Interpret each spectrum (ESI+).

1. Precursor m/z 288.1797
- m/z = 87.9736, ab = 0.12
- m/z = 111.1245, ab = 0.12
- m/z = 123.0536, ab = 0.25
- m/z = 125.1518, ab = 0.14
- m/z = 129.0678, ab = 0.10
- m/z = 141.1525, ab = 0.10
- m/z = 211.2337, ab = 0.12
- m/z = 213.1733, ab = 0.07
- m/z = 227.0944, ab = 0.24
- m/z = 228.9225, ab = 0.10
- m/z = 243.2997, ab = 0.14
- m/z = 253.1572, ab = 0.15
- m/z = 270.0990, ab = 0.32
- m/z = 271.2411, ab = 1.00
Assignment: Tentative composition C14H26NO5+. A better scan would help confirm this. Some main peaks are unassigned, so the spectrum may be mixed. Eluted at 42 s.

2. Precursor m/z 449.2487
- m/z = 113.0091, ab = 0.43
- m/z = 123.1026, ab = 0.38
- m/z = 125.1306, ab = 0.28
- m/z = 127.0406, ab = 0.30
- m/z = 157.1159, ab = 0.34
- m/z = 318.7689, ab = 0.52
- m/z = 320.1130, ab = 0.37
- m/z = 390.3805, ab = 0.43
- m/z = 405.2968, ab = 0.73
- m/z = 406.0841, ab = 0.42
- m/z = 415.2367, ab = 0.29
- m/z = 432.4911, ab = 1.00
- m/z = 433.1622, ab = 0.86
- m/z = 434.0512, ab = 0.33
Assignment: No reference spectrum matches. Formula: undetermined. Eluted at 118 s.

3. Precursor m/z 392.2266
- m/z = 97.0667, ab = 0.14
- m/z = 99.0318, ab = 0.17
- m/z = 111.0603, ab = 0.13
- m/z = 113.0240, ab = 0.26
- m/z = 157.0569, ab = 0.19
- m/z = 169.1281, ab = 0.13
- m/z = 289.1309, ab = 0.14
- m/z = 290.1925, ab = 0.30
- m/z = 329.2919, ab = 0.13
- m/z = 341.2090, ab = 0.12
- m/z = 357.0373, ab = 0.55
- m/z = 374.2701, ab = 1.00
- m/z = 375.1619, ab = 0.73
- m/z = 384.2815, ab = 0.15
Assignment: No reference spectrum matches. Formula: undetermined. Fragments with one fitting formula: 113.0240 C5H5O3+. Eluted at 190 s.

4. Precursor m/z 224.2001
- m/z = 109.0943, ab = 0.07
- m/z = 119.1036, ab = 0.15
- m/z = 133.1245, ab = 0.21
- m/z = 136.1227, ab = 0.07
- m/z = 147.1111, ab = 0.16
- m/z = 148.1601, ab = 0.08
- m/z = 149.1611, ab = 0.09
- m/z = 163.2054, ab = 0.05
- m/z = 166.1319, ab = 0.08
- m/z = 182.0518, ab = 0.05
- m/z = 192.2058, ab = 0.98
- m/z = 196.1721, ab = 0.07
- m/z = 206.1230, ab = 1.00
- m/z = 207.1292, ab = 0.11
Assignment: Tentative composition C14H26NO+. Some main peaks are unassigned, so the spectrum may be mixed. Eluted at 214 s.

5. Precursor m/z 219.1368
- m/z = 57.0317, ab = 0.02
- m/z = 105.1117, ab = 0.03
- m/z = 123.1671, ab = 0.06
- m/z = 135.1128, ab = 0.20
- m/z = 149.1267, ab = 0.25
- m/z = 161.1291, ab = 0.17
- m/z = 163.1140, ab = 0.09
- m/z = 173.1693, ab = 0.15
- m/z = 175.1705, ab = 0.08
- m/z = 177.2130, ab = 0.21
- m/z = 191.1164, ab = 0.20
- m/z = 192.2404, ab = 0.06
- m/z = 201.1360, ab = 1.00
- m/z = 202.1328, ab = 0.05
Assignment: Ion formula C14H19O2+; adduct and structure open. A better scan would help confirm this. Some main peaks are unassigned, so the spectrum may be mixed. Eluted at 224 s.

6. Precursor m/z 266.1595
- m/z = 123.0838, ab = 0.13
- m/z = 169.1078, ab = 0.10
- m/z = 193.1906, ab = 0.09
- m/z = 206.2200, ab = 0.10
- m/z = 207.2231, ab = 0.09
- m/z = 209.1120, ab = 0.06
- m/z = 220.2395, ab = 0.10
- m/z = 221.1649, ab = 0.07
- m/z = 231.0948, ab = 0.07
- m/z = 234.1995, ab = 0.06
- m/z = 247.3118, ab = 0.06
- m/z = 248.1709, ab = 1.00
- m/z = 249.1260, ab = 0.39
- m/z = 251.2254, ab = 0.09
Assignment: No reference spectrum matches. Formula: undetermined. Fragments with one fitting formula: 169.1078 C7H13N4O+. Eluted at 287 s.

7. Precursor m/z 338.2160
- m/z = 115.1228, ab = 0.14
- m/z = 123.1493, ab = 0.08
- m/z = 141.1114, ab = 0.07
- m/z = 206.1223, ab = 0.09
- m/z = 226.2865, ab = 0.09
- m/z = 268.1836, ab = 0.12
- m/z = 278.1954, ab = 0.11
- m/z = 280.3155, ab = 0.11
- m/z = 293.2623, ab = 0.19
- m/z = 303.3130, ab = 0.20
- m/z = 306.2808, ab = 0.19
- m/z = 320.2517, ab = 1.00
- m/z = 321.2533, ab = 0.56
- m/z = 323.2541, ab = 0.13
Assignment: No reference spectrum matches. Formula: undetermined. Precursor loses C2H4O2 to 278.1954. Fragments with one fitting formula: 115.1228 C6H15N2+. Eluted at 302 s.

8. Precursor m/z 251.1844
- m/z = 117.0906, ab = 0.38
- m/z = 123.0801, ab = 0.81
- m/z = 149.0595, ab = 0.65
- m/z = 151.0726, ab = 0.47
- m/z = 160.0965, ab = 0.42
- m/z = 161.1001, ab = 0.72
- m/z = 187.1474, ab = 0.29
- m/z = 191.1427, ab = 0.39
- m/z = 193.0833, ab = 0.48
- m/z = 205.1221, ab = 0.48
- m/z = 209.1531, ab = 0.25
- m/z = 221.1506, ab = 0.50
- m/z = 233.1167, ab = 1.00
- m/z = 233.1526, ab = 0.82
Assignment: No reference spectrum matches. Formula: undetermined. Eluted at 302 s.

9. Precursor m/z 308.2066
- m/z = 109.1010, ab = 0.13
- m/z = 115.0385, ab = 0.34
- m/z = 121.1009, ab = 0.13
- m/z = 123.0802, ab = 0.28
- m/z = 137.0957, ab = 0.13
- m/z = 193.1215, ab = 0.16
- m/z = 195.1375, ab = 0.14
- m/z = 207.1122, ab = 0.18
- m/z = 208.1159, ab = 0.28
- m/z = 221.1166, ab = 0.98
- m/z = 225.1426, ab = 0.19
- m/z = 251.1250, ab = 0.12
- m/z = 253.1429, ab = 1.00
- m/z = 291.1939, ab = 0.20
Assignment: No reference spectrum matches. Formula: undetermined. Eluted at 336 s.

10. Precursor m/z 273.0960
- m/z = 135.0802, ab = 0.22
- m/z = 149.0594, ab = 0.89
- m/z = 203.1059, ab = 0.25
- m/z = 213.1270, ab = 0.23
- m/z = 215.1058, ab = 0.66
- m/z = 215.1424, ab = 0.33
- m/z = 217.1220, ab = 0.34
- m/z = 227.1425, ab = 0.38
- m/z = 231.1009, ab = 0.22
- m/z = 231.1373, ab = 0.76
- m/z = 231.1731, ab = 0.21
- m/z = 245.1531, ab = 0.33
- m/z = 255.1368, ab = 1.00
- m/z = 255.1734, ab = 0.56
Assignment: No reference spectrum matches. Formula: undetermined. Eluted at 403 s.

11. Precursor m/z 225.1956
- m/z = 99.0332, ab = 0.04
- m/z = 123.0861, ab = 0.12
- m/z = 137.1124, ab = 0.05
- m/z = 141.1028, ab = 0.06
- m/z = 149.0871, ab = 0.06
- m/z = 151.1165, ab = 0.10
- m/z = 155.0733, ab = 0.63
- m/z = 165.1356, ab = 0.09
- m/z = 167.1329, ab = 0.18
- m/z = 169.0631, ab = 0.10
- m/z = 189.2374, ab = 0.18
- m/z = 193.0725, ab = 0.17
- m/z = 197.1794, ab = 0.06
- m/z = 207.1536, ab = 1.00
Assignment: Tentative composition C13H25N2O+. A better scan would help confirm this. Some main peaks are unassigned, so the spectrum may be mixed. Eluted at 421 s.

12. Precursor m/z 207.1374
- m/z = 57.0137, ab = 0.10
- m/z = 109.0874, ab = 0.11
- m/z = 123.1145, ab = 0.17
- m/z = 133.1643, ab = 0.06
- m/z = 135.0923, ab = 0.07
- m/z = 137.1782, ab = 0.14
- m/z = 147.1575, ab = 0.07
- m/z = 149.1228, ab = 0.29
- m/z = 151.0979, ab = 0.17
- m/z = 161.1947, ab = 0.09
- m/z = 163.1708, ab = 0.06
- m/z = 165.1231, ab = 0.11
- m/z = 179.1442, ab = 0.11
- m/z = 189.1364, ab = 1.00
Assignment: Ion formula C13H19O2+; adduct and structure open. A better scan would help confirm this. Some main peaks are unassigned, so the spectrum may be mixed. Eluted at 426 s.

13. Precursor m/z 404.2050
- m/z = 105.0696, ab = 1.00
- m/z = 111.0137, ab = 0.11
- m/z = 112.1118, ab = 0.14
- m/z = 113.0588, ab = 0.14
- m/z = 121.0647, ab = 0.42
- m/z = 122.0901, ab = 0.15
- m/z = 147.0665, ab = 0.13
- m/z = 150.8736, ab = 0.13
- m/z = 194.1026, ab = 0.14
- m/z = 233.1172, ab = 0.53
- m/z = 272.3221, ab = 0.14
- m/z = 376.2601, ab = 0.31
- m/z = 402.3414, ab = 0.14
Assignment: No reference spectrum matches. Candidate ion formulas, none certain: C22H30NO6+ (56% of fragment height). If C22H30NO6+: assigned ions: 233.1172 C14H17O3+, 194.1026 C7H16NO5+, 121.0647 C8H9O+, 113.0588 C6H9O2+, 105.0696 C8H9+. Eluted at 439 s.

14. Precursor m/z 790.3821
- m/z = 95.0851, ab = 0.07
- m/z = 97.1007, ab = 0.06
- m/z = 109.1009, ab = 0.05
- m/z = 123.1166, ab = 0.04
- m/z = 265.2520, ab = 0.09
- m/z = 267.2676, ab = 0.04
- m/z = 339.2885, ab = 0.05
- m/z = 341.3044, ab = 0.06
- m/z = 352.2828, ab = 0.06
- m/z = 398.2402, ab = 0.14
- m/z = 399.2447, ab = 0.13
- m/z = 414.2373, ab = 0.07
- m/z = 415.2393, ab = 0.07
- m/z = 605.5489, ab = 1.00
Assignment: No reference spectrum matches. Formula: undetermined. Fragments with one fitting formula: 109.1009 C8H13+, 97.1007 C7H13+, 95.0851 C7H11+. Eluted at 451 s.

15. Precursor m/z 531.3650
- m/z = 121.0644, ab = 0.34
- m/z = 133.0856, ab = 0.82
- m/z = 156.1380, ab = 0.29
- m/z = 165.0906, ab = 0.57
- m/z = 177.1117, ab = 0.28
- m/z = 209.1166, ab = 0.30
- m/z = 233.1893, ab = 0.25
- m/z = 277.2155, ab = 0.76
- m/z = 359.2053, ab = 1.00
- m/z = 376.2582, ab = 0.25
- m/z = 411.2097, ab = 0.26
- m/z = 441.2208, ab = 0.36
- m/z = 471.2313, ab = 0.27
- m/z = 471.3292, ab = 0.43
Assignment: Tentative composition C27H51N2O8+. Estimated probability 0.58. Eluted at 452 s.
Possible structures for C27H47NO8 [M+NH4]+ (probability): CC(C)(C)CC(C)(C)c1ccc(OCCOCCOCCOCCOCCOCCOC(N)=O)cc1 (in silico) (0.20); not listed (0.80)
Assigned peaks: 121.0644 C8H9O+; 156.1380 C9H18NO+; 165.0906 C10H13O2+; 209.1166 C12H17O3+; 233.1893 C16H25O+; 277.2155 C18H29O2+; 359.2053 C18H31O7+; 471.3292 C26H47O7+ (loss of CH4N2O)

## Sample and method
Species: Homo sapiens
Mass spectrometer: LTQ Orbitrap Velos
Treatment: mock infection
Extract: MPLEx chloroform phase (lipids)
Material: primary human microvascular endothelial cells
Time: 0 h
Method: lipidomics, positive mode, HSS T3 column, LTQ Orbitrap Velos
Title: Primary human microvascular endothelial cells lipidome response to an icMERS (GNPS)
